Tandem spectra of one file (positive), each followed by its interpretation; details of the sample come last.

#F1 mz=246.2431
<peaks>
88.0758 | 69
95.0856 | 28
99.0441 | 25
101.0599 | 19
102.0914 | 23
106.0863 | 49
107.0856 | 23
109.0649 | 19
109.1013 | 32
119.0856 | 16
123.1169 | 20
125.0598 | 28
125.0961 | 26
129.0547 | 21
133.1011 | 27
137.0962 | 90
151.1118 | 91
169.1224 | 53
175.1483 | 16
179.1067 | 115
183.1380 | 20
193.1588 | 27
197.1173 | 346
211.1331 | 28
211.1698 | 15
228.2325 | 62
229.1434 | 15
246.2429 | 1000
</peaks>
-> Likely formula C14H28O2 ([M+NH4]+, ion C14H32NO2+). Retention 7.3 min.

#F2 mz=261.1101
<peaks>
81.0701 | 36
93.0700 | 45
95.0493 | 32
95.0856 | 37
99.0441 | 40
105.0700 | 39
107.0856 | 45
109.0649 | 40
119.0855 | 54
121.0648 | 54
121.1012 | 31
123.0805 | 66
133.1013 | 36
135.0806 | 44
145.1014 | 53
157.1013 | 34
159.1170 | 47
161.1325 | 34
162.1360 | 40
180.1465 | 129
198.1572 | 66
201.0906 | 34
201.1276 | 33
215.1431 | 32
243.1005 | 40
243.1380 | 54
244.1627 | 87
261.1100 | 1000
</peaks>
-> Likely formula C13H18O4 ([M+Na]+, ion C13H18NaO4+). Retention 7.4 min.
Peak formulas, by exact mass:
81.0701 C6H9+
93.0700 C7H9+
95.0493 C6H7O+
95.0856 C7H11+
99.0441 C5H7O2+
105.0700 C8H9+
107.0856 C8H11+
109.0649 C7H9O+
119.0855 C9H11+
121.0648 C8H9O+
157.1013 C12H13+
159.1170 C12H15+
201.0906 C13H13O2+ loss of H5NaO2
261.1100 precursor

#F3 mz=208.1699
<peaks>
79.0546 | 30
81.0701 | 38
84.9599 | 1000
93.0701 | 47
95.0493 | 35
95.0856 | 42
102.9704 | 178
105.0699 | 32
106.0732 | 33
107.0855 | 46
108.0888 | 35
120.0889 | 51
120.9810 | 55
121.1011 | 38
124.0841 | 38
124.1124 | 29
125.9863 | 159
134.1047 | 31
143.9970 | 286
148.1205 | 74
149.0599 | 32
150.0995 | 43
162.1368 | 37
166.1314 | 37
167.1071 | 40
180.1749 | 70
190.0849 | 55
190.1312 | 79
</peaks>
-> The ion is C13H22NO+. A better scan would help confirm this. Some main peaks are unassigned, so the spectrum may be mixed. Retention 7.4 min.

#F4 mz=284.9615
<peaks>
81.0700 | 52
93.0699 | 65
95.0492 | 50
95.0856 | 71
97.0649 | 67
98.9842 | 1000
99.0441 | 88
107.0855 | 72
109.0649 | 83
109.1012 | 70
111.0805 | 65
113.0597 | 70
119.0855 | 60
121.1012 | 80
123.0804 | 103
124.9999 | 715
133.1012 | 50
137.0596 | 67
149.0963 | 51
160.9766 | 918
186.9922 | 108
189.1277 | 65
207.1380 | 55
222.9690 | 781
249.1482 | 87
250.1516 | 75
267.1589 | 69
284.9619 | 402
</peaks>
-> Tentatively Tris(2-chloroethyl) phosphate, O=P(OCCCl)(OCCCl)OCCCl or a related isomer (C6H12Cl3O4P, [M+H]+). Retention 7.4 min.
Peak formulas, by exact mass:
81.0700 C6H9+
95.0492 C6H7O+
97.0649 C6H9O+
284.9619 precursor
Possible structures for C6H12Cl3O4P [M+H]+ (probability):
17% Tris(2-chloroethyl) phosphate, O=P(OCCCl)(OCCCl)OCCCl
83% none of these

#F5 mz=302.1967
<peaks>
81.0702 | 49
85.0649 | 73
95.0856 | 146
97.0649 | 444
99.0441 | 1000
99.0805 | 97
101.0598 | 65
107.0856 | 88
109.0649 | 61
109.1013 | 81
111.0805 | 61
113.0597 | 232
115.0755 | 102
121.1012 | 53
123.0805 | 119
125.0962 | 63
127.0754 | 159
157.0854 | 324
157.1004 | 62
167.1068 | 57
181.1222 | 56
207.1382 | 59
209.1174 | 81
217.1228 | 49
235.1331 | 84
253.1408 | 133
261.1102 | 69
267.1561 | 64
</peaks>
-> Likely formula C15H24O5 ([M+NH4]+, ion C15H28NO5+). Retention 7.6 min.
Peak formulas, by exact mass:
81.0702 C6H9+
85.0649 C5H9O+
95.0856 C7H11+
97.0649 C6H9O+
99.0441 C5H7O2+
99.0805 C6H11O+
101.0598 C5H9O2+
107.0856 C8H11+
109.0649 C7H9O+
109.1013 C8H13+
111.0805 C7H11O+
113.0597 C6H9O2+
115.0755 C6H11O2+
125.0962 C8H13O+
127.0754 C7H11O2+
157.0854 C8H13O3+
157.1004 C12H13+
167.1068 C10H15O2+
181.1222 C11H17O2+
207.1382 C13H19O2+ loss of C2H9NO3
209.1174 C12H17O3+ loss of C3H11NO2
217.1228 C14H17O2+ loss of CH11NO3
235.1331 C14H19O3+ loss of CH9NO2

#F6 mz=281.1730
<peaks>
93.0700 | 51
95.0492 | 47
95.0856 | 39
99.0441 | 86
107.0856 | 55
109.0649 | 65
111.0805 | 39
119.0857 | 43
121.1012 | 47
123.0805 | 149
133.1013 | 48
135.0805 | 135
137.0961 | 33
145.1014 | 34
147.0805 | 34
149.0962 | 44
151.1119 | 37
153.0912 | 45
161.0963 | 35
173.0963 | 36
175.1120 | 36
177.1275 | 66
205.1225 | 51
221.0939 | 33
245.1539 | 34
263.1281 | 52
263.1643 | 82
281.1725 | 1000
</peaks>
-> Ion formula probably C14H26NaO4+. This spectrum alone may not be enough to confirm it. Retention 7.8 min.
Peak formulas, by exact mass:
93.0700 C7H9+
95.0492 C6H7O+
95.0856 C7H11+
99.0441 C5H7O2+
107.0856 C8H11+
109.0649 C7H9O+
111.0805 C7H11O+
119.0857 C9H11+
137.0961 C9H13O+
147.0805 C10H11O+
151.1119 C10H15O+
153.0912 C9H13O2+
161.0963 C11H13O+
175.1120 C12H15O+
177.1275 C12H17O+
281.1725 precursor

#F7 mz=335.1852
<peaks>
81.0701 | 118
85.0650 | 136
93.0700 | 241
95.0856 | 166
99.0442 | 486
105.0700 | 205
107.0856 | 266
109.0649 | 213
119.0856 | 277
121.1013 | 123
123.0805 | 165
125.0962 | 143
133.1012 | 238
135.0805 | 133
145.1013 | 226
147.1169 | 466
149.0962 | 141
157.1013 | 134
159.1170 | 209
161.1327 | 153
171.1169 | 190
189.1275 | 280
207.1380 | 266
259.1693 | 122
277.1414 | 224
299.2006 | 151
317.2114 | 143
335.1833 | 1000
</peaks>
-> Mass differences fit C6H10O4 to 189.1275. Candidate ion formulas, none certain: C19H27O5+ (87% of fragment height). Assuming C19H27O5+: main product ions: 259.1693 C17H23O2+, 207.1380 C13H19O2+, 189.1275 C13H17O+, 171.1169 C13H15+, 161.1327 C12H17+, 159.1170 C12H15+, 157.1013 C12H13+, 147.1169 C11H15+, 125.0962 C8H13O+, 119.0856 C9H11+, 109.0649 C7H9O+, 107.0856 C8H11+, 105.0700 C8H9+, 99.0442 C5H7O2+, 95.0856 C7H11+, 93.0700 C7H9+, 85.0650 C5H9O+, 81.0701 C6H9+. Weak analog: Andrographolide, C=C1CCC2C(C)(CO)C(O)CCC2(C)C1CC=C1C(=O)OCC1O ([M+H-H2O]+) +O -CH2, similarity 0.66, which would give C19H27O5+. Retention 7.8 min.

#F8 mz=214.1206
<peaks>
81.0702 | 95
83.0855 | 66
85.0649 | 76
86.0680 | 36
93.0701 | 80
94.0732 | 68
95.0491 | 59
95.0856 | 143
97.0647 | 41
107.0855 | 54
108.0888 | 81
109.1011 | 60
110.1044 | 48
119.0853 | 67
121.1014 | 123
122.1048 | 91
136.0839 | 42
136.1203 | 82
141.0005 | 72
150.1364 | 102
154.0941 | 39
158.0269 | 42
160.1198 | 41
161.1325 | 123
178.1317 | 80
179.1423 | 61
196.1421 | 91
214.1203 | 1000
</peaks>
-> The ion is C12H17NNaO+. This ion alone may not settle the call. Retention 7.9 min.

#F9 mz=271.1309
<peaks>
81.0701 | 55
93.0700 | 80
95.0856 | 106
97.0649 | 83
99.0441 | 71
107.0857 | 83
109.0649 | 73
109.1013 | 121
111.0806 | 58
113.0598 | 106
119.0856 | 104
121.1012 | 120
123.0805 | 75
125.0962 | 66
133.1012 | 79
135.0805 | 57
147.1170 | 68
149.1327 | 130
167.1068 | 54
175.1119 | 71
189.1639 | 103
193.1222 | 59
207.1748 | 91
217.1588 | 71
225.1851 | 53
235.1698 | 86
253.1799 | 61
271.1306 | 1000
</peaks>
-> Ion formula probably C15H20NaO3+. Retention 7.9 min.
Peak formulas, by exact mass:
81.0701 C6H9+
93.0700 C7H9+
95.0856 C7H11+
97.0649 C6H9O+
99.0441 C5H7O2+
107.0857 C8H11+
109.0649 C7H9O+
109.1013 C8H13+
111.0806 C7H11O+
113.0598 C6H9O2+
119.0856 C9H11+
125.0962 C8H13O+
147.1170 C11H15+
149.1327 C11H17+
167.1068 C10H15O2+
175.1119 C12H15O+ loss of C3H5NaO2
193.1222 C12H17O2+ loss of C3H3NaO
271.1306 precursor

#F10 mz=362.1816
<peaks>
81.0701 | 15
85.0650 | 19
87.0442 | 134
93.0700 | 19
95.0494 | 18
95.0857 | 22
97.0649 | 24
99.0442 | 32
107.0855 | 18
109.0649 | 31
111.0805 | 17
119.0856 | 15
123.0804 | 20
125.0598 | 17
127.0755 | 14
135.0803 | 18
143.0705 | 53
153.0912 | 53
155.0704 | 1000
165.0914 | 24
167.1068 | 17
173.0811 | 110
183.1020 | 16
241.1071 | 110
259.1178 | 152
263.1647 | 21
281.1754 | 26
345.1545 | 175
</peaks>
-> Tentatively CC1CC(=O)OC(C)CC(=O)OC(C)CC(=O)OC(C)CC(=O)O1 (C16H24O8, [M+NH4]+). Retention 8.1 min.
Peak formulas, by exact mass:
87.0442 C4H7O2+
143.0705 C7H11O3+
153.0912 C9H13O2+
155.0704 C8H11O3+
173.0811 C8H13O4+
241.1071 C12H17O5+
259.1178 C12H19O6+
345.1545 C16H25O8+ loss of NH3
Possible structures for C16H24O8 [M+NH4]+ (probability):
52% CC1CC(=O)OC(C)CC(=O)OC(C)CC(=O)OC(C)CC(=O)O1
48% none of these

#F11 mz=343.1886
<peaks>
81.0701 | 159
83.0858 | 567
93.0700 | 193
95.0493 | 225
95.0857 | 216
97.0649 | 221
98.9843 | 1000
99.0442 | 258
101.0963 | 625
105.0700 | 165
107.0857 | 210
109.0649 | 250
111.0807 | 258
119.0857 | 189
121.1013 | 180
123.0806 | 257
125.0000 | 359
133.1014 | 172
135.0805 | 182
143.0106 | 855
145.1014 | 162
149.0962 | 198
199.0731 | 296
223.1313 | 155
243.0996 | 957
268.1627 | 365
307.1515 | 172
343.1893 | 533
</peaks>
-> Ion formula probably C21H27O4+. Retention 8.2 min.
Peak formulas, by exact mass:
81.0701 C6H9+
83.0858 C6H11+
93.0700 C7H9+
95.0493 C6H7O+
95.0857 C7H11+
97.0649 C6H9O+
99.0442 C5H7O2+
101.0963 C6H13O+
105.0700 C8H9+
107.0857 C8H11+
109.0649 C7H9O+
111.0807 C7H11O+
119.0857 C9H11+
343.1893 precursor

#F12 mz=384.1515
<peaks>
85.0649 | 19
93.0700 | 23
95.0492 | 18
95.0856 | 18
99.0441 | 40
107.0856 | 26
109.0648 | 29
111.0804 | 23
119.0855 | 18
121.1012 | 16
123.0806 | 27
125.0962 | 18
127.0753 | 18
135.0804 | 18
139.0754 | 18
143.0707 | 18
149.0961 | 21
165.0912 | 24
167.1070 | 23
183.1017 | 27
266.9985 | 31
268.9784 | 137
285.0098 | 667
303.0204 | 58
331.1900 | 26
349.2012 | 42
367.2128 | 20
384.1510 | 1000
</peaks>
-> Likely siloxane background ion. Retention 8.4 min.

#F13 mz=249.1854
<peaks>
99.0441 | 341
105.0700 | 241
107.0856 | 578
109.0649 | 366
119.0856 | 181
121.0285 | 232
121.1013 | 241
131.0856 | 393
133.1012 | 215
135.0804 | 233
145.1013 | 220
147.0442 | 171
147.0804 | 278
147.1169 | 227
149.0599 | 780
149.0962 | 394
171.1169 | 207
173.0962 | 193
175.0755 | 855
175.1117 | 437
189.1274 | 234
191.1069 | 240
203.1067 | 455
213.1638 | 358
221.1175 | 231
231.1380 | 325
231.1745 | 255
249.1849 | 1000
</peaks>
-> The ion is C16H25O2+. Retention 8.6 min.
Peak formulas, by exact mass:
99.0441 C5H7O2+
105.0700 C8H9+
107.0856 C8H11+
109.0649 C7H9O+
119.0856 C9H11+
121.0285 C7H5O2+
131.0856 C10H11+
147.0804 C10H11O+
147.1169 C11H15+
149.0599 C9H9O2+
171.1169 C13H15+ loss of C3H10O2
175.1117 C12H15O+ loss of C4H10O
189.1274 C13H17O+ loss of C3H8O
191.1069 C12H15O2+ loss of C4H10
213.1638 C16H21+ loss of 2 H2O
231.1745 C16H23O+ loss of H2O
249.1849 precursor

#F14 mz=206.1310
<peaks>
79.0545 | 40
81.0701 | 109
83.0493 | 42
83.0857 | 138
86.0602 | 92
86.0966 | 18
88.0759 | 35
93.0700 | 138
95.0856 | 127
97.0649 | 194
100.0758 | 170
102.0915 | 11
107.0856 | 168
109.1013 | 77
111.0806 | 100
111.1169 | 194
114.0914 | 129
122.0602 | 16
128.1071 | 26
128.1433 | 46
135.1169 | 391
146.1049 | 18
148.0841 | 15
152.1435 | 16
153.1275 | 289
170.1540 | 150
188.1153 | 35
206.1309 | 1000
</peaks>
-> Ion formula probably C10H21ClNO+. Retention 8.6 min.
Peak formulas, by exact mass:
79.0545 C6H7+
81.0701 C6H9+
83.0493 C5H7O+
83.0857 C6H11+
86.0602 C4H8NO+
86.0966 C5H12N+
88.0759 C4H10NO+
93.0700 C7H9+
95.0856 C7H11+
97.0649 C6H9O+
100.0758 C5H10NO+
107.0856 C8H11+ loss of C2H10ClNO
109.1013 C8H13+ loss of C2H8ClNO
111.0806 C7H11O+ loss of C3H10ClN
111.1169 C8H15+ loss of C2H6ClNO
114.0914 C6H12NO+ loss of C4H9Cl
128.1071 C7H14NO+ loss of C3H7Cl
128.1433 C8H18N+ loss of C2H3ClO
152.1435 C10H18N+ loss of H3ClO
170.1540 C10H20NO+ loss of HCl
206.1309 precursor

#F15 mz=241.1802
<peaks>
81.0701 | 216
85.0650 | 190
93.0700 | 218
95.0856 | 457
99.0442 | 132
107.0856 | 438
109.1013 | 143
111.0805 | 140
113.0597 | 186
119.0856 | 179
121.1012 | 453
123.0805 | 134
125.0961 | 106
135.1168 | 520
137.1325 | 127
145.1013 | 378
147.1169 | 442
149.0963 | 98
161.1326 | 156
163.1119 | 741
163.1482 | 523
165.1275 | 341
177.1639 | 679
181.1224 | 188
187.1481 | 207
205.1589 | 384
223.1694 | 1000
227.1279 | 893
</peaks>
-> Likely formula C14H24O3 ([M+H]+, ion C14H25O3+). Retention 8.6 min.
Peak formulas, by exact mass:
81.0701 C6H9+
85.0650 C5H9O+
93.0700 C7H9+
95.0856 C7H11+
99.0442 C5H7O2+
107.0856 C8H11+
109.1013 C8H13+
111.0805 C7H11O+
113.0597 C6H9O2+
119.0856 C9H11+
125.0961 C8H13O+
135.1168 C10H15+
137.1325 C10H17+
147.1169 C11H15+ loss of C3H10O3
161.1326 C12H17+ loss of C2H8O3
163.1119 C11H15O+ loss of C3H10O2
163.1482 C12H19+ loss of C2H6O3
165.1275 C11H17O+ loss of C3H8O2
177.1639 C13H21+ loss of CH2O2 + H2O
181.1224 C11H17O2+ loss of C3H8O
187.1481 C14H19+ loss of 3 H2O
205.1589 C14H21O+ loss of 2 H2O
223.1694 C14H23O2+ loss of H2O

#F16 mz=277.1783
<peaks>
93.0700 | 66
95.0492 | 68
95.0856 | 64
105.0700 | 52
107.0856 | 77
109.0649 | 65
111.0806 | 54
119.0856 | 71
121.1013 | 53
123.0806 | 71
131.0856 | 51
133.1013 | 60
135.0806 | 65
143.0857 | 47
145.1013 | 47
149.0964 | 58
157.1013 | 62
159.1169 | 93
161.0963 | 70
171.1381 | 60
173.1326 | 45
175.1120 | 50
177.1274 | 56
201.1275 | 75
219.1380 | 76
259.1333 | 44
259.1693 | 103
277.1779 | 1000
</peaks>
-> Ion formula probably C15H26NaO3+. This ion alone may not settle the call. Retention 8.8 min.
Peak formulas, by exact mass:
93.0700 C7H9+
95.0492 C6H7O+
95.0856 C7H11+
105.0700 C8H9+
107.0856 C8H11+
109.0649 C7H9O+
111.0806 C7H11O+
119.0856 C9H11+
131.0856 C10H11+
143.0857 C11H11+
157.1013 C12H13+
159.1169 C12H15+
171.1381 C10H19O2+
173.1326 C13H17+
175.1120 C12H15O+
177.1274 C12H17O+
277.1779 precursor

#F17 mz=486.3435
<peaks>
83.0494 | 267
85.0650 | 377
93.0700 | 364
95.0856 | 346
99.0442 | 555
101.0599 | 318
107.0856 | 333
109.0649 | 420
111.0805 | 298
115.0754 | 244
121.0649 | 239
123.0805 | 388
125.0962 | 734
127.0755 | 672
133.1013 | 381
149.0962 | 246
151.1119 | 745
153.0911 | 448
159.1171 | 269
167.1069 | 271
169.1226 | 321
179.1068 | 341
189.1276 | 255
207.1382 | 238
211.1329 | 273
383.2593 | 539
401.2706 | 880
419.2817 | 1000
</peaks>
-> Likely formula C26H44O7 ([M+NH4]+, ion C26H48NO7+). Retention 8.8 min.
Peak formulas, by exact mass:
83.0494 C5H7O+
85.0650 C5H9O+
93.0700 C7H9+
95.0856 C7H11+
99.0442 C5H7O2+
101.0599 C5H9O2+
107.0856 C8H11+
109.0649 C7H9O+
111.0805 C7H11O+
115.0754 C6H11O2+
121.0649 C8H9O+
125.0962 C8H13O+
127.0755 C7H11O2+
151.1119 C10H15O+
153.0911 C9H13O2+
159.1171 C12H15+
167.1069 C10H15O2+
169.1226 C10H17O2+
179.1068 C11H15O2+
189.1276 C13H17O+
207.1382 C13H19O2+
211.1329 C12H19O3+
383.2593 C25H35O3+

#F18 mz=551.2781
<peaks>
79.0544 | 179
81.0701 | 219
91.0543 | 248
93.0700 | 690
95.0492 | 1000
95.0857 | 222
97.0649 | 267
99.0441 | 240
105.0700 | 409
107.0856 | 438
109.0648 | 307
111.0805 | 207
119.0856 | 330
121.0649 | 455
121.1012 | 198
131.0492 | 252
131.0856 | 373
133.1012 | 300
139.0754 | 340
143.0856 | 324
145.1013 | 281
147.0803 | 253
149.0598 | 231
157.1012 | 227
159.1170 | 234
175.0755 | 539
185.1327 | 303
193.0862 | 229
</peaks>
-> Fragments with one fitting formula: 159.1170 C12H15+, 157.1012 C12H13+, 143.0856 C11H11+, 131.0856 C10H11+, 121.0649 C8H9O+, 119.0856 C9H11+, 111.0805 C7H11O+, 109.0648 C7H9O+, 107.0856 C8H11+, 105.0700 C8H9+, 99.0441 C5H7O2+, 97.0649 C6H9O+, 95.0857 C7H11+, 95.0492 C6H7O+, 93.0700 C7H9+, 91.0543 C7H7+, 81.0701 C6H9+, 79.0544 C6H7+. Commonly read as 91.0543 (benzyl or tropylium), though other structures fit. Candidate ion formulas, none certain: C36H39O5+ (100% of fragment height). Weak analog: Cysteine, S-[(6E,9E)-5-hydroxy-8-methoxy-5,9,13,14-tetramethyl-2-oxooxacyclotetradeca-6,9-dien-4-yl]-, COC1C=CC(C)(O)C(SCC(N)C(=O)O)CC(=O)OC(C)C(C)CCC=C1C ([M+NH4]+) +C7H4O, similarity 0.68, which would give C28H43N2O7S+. Retention 8.9 min.

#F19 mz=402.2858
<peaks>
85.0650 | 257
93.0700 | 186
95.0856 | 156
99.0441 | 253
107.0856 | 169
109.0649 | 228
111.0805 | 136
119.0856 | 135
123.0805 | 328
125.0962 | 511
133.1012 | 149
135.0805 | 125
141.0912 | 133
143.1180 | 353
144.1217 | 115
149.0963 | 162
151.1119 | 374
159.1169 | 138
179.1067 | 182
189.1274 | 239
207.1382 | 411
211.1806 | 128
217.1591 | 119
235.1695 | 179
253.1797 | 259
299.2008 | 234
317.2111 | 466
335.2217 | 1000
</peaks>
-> Likely formula C21H36O6 ([M+NH4]+, ion C21H40NO6+). Retention 8.9 min.
Peak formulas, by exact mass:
85.0650 C5H9O+
93.0700 C7H9+
95.0856 C7H11+
99.0441 C5H7O2+
107.0856 C8H11+
109.0649 C7H9O+
111.0805 C7H11O+
119.0856 C9H11+
125.0962 C8H13O+
141.0912 C8H13O2+
151.1119 C10H15O+
159.1169 C12H15+
179.1067 C11H15O2+
189.1274 C13H17O+
207.1382 C13H19O2+
217.1591 C15H21O+
253.1797 C15H25O3+
299.2008 C20H27O2+
317.2111 C20H29O3+ loss of CH11NO3
335.2217 C20H31O4+ loss of CH9NO2

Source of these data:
Source given for the study: environmental samples
Instrument: Q Exactive
Preparation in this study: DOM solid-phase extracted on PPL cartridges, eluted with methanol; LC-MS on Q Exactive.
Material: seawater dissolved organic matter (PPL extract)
Setting: water depth 12 m
Extract: PPL solid-phase extraction, methanol
Title: DOM - Patagonia Fjord
Accession: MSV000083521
